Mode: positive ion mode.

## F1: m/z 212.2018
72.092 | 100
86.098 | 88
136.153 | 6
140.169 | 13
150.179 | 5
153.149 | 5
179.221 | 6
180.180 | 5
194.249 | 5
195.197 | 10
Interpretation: Ion formula probably C13H26NO+. This scan alone may not settle the call. Much of the strong signal is not assigned to this ion. Observed at 28.6 min.

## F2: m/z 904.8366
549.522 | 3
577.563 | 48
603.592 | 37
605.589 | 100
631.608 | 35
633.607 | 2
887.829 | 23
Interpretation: Ion formula C57H110NO6+; adduct and structure open. This scan alone may not settle the call. Observed at 28.6 min.

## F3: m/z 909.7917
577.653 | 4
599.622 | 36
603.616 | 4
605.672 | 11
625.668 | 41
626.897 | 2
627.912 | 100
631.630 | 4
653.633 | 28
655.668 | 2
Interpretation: Ion formula C57H106NaO6+; adduct and structure open. This scan alone may not settle the call. Observed at 28.6 min.

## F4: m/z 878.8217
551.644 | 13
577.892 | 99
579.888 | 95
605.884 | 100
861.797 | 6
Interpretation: Ion formula probably C55H108NO6+. This scan alone may not settle the call. Much of the strong signal is not assigned to this ion. Observed at 28.7 min.

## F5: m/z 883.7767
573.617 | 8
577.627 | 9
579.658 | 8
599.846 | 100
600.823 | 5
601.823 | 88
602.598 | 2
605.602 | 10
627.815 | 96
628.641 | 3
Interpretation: Ion formula C55H104NaO6+; adduct and structure open. This scan alone may not settle the call. Much of the strong signal is not assigned to this ion. Observed at 28.7 min.

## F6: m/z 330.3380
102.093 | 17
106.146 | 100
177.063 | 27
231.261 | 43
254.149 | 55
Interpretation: Ion formula C20H44NO2+; adduct and structure open. Much of the strong signal is not assigned to this ion. Observed at 28.7 min.

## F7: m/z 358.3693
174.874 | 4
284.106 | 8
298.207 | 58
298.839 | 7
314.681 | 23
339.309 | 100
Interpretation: Ion formula probably C22H48NO2+. Observed at 28.8 min.

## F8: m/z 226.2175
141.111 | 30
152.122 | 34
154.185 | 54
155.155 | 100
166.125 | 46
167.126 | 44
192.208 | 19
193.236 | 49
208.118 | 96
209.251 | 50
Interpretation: Ion formula probably C14H28NO+. This scan alone may not settle the call. Much of the strong signal is not assigned to this ion. Observed at 28.8 min.

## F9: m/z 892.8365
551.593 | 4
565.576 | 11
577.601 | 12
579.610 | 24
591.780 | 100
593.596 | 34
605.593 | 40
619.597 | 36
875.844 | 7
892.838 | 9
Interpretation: Ion formula probably C56H110NO6+. Observed at 28.9 min.

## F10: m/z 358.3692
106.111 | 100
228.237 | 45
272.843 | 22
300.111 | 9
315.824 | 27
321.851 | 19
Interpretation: Ion formula probably C22H48NO2+. Much of the strong signal is not assigned to this ion. Observed at 28.9 min.

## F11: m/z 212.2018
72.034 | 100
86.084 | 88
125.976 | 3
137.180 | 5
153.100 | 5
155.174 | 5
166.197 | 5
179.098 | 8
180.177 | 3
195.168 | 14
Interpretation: Ion formula probably C13H26NO+. Much of the strong signal is not assigned to this ion. Observed at 28.9 min.

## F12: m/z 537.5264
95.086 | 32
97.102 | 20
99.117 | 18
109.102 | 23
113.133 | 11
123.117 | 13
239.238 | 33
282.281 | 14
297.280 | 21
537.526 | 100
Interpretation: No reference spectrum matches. Candidate ion formulas, none certain: C35H69O3+ (87% of fragment height). If right, neutral C35H68O3, [M+H]+. If C35H69O3+: fragments: 297.280 C19H37O2+, 239.238 C16H31O+, 123.117 C9H15+, 113.133 C8H17+, 109.102 C8H13+, 99.117 C7H15+, 97.102 C7H13+, 95.086 C7H11+. Observed at 29.0 min.

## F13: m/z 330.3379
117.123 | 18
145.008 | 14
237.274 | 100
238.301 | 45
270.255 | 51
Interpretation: Ion formula C20H44NO2+; adduct and structure open. Much of the strong signal is not assigned to this ion. Observed at 29.0 min.

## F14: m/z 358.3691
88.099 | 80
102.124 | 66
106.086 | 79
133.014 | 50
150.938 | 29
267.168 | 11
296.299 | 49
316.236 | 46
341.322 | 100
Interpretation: Ion formula probably C22H48NO2+. Observed at 29.0 min.

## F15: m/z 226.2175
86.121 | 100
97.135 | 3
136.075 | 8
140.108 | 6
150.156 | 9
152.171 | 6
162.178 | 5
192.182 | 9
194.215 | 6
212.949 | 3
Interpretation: Ion formula probably C14H28NO+. This scan alone may not settle the call. Much of the strong signal is not assigned to this ion. Observed at 29.1 min.

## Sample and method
Organism: Homo sapiens
Mass spectrometer: LTQ Orbitrap Velos
Preparation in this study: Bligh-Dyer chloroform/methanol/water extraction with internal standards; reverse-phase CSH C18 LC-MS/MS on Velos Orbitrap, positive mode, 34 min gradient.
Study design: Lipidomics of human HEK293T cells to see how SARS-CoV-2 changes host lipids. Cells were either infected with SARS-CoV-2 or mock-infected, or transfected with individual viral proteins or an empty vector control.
This injection: strain: HEK293T; treatment: viral protein orf7b plasmid; time: 48 h; material: cells
Project: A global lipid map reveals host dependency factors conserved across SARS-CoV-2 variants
